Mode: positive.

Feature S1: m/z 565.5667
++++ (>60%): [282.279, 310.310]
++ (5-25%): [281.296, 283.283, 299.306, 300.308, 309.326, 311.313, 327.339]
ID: Best ion formula, uncertain: C36H73N2O2+. This spectrum alone may not be enough to confirm it. Estimated probability 0.83. Observed at 562 s.
Chance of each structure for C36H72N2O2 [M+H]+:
N-[2-(hexadecanoylamino)ethyl]octadecanamide, CCCCCCCCCCCCCCCCCC(=O)NCCNC(=O)CCCCCCCCCCCCCCC: 11%
CCCCCCCCCCCCCCCC(=O)NCCN(CC)C(=O)CCCCCCCCCCCCCCC (in silico): 5%
none of these: 84%
Peak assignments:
310.310 C20H40NO+
309.326 C20H41N2+
299.306 C18H39N2O+
282.279 C18H36NO+
281.296 C18H37N2+

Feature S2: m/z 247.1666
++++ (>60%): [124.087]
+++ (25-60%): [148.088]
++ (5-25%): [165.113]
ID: Best ion formula, uncertain: C12H19N6+. This scan alone may not settle the call. Estimated probability 0.83. Observed at 563 s.
Peak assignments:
165.113 C8H13N4+ (loss of C4H6N2)
124.087 C6H10N3+

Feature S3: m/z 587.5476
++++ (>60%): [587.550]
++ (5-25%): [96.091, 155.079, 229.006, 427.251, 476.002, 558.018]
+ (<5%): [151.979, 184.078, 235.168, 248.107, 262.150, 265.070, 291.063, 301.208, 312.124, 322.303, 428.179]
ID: The ion is C36H72N2NaO2+. This ion alone may not settle the call. Observed at 570 s.

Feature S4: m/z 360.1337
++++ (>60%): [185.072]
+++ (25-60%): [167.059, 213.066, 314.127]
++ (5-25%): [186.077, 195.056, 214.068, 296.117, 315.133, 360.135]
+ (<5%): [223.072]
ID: [M+H]+ of C21H17N3O3; best candidate, uncertain: O=C(NC(Cc1ccccc1)C(=O)O)c1nccc2c1[nH]c1ccccc12. Likely class: Carboxylic acids and derivatives. This scan alone may not settle the call. Estimated probability 0.69. Observed at 571 s.
Chance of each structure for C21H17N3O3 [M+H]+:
O=C(NC(Cc1ccccc1)C(=O)O)c1nccc2c1[nH]c1ccccc12: 69%
O=C(NC(Cc1ccccc1)C(=O)O)c1cc2c(cn1)[nH]c1ccccc12: 6%
none of these: 25%
Peak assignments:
360.135 C21H18N3O3+ precursor
314.127 C20H16N3O+ (loss of CH2O2)
296.117 C20H14N3+ (loss of CH2O2 + H2O)
213.066 C12H9N2O2+
185.072 C11H9N2O+

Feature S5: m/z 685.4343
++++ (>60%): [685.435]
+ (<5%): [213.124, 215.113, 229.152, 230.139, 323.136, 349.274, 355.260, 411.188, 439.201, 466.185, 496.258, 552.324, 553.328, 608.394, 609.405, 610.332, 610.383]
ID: Best ion formula, uncertain: C42H63NaO4P+. This ion alone may not settle the call. Observed at 583 s.

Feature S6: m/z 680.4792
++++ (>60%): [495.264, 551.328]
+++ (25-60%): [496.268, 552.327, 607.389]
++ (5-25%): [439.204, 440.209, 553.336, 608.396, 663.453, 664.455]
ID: Best ion formula, uncertain: C42H67NO4P+. Likely class: Organic phosphoric acids and derivatives. Estimated probability 0.86. Observed at 585 s.
Peak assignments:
663.453 C42H64O4P+ (loss of NH3)
608.396 C38H57O4P+•
607.389 C38H56O4P+ (loss of C4H11N)
551.328 C34H48O4P+
439.204 C26H32O4P+

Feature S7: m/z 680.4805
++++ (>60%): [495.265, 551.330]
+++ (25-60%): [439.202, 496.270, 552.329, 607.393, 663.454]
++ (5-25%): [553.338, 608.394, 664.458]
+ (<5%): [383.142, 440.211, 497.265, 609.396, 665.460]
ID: [M+NH4]+ of C42H63O4P; best candidate, uncertain: Tris(2,4-di-tert-butylphenyl)phosphate, CC(C)(C)c1ccc(OP(=O)(Oc2ccc(C(C)(C)C)cc2C(C)(C)C)Oc2ccc(C(C)(C)C)cc2C(C)(C)C)c(C(C)(C)C)c1. Likely class: Organic phosphoric acids and derivatives. Estimated probability 0.67. Observed at 587 s.
Chance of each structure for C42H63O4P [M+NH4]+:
Tris(2,4-di-tert-butylphenyl)phosphate, CC(C)(C)c1ccc(OP(=O)(Oc2ccc(C(C)(C)C)cc2C(C)(C)C)Oc2ccc(C(C)(C)C)cc2C(C)(C)C)c(C(C)(C)C)c1: 67%
none of these: 33%
Peak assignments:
663.454 C42H64O4P+ (loss of NH3)
607.393 C38H56O4P+ (loss of C4H11N)
551.330 C34H48O4P+
495.265 C30H40O4P+
439.202 C26H32O4P+
383.142 C22H24O4P+

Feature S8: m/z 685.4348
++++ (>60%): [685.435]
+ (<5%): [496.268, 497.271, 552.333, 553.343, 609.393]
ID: Best ion formula, uncertain: C42H63NaO4P+. This ion alone may not settle the call. Observed at 588 s.

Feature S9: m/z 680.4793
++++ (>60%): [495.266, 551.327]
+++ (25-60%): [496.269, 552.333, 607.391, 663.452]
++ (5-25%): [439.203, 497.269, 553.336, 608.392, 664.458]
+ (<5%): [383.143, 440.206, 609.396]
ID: Likely Tris(2,4-di-tert-butylphenyl)phosphate, CC(C)(C)c1ccc(OP(=O)(Oc2ccc(C(C)(C)C)cc2C(C)(C)C)Oc2ccc(C(C)(C)C)cc2C(C)(C)C)c(C(C)(C)C)c1 (C42H63O4P, [M+NH4]+). Likely class: Organic phosphoric acids and derivatives. Estimated probability 0.80. Observed at 590 s.
Chance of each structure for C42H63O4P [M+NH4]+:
Tris(2,4-di-tert-butylphenyl)phosphate, CC(C)(C)c1ccc(OP(=O)(Oc2ccc(C(C)(C)C)cc2C(C)(C)C)Oc2ccc(C(C)(C)C)cc2C(C)(C)C)c(C(C)(C)C)c1: 80%
none of these: 20%
Peak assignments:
663.452 C42H64O4P+ (loss of NH3)
607.391 C38H56O4P+ (loss of C4H11N)
551.327 C34H48O4P+
495.266 C30H40O4P+
439.203 C26H32O4P+

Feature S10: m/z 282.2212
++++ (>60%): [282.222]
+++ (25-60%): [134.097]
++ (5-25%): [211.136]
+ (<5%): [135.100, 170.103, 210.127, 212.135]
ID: [M+H]+ of C20H27N; probably DBDPA, CC(C)(C)c1ccc(Nc2ccc(C(C)(C)C)cc2)cc1 or a near isomer. This scan alone may not settle the call. Estimated probability 0.71. Observed at 591 s.
Chance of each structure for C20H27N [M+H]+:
DBDPA, CC(C)(C)c1ccc(Nc2ccc(C(C)(C)C)cc2)cc1: 42%
N-phenyl-4-(2,4,4-trimethylpentan-2-yl)aniline, CC(C)(C)CC(C)(C)c1ccc(Nc2ccccc2)cc1: 20%
none of these: 38%
Peak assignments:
282.222 C20H28N+ precursor
211.136 C15H17N+•
210.127 C15H16N+ (loss of C5H12)
134.097 C9H12N+

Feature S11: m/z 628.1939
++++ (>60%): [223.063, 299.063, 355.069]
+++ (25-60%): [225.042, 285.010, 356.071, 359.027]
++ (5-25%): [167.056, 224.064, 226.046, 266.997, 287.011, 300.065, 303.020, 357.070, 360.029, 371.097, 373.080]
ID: Reads as siloxane background ion. Estimated probability 0.95. Observed at 610 s.

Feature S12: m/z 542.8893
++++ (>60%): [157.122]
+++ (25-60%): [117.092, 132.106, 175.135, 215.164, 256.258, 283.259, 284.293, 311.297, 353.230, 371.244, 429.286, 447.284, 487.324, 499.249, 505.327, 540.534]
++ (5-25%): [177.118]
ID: Unassigned. Observed at 611 s.

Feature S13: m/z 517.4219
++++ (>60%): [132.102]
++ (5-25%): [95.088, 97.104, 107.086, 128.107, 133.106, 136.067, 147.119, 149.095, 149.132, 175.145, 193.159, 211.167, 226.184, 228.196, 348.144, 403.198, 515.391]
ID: By mass alone: 149.132 C11H17+, 132.102 C6H14NO2+, 107.086 C8H11+. Observed at 621 s.

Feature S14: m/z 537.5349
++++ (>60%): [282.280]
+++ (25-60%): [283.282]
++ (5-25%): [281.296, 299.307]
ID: [M+H]+ of C34H68N2O2; a weak lead is N-[2-(hexadecanoylamino)ethyl]hexadecanamide, CCCCCCCCCCCCCCCC(=O)NCCNC(=O)CCCCCCCCCCCCCCC or something close to it. Likely class: Fatty Acyls. Estimated probability 0.68. Observed at 626 s.
Chance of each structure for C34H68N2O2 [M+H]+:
N-[2-(hexadecanoylamino)ethyl]hexadecanamide, CCCCCCCCCCCCCCCC(=O)NCCNC(=O)CCCCCCCCCCCCCCC: 68%
none of these: 32%
Peak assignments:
299.307 C18H39N2O+
282.280 C18H36NO+
281.296 C18H37N2+

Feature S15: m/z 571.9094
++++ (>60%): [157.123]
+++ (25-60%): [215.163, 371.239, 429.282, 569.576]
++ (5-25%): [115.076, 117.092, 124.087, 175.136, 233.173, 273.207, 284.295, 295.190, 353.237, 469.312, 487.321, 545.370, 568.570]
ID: By mass alone: 124.087 C6H10N3+. Observed at 627 s.

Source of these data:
Species: Cutibacterium acnes and Staphylococcus aureus
Instrument: maXis
Preparation in this study: XAD16 resin extracted with methanol, freeze-dried and resuspended; UPLC (Kinetex C18 50x2.1 mm) with maXis Q-TOF, ESI positive, MS/MS.
Study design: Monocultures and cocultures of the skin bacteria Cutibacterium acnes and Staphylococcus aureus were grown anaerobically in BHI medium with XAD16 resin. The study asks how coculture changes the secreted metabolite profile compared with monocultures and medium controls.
Medium: BHI with XAD16
Strain: KPA171202 and JE2
Treatment: coculture
Method: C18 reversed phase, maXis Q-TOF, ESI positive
Extract: methanol-water (4:1)
Setting: anaerobic
Material: culture XAD16 extract
Study: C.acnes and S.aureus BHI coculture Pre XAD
